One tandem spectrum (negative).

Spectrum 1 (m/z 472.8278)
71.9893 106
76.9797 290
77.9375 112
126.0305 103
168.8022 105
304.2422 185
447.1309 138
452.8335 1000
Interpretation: Reads as inorganic or metal-containing ion. Confidence 0.65. It comes off at 16.0 min. CE 40.

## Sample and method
Instrument: Thermo Q Exactive HF-X Orbitrap
Run type: pooled QC
Method: negative ion data-dependent MS/MS
Sample metadata: material: Blood (serum); chromatography: HILIC; SeQuant ZIC- pHILIC (150 x 2.1mm,5um)
Project: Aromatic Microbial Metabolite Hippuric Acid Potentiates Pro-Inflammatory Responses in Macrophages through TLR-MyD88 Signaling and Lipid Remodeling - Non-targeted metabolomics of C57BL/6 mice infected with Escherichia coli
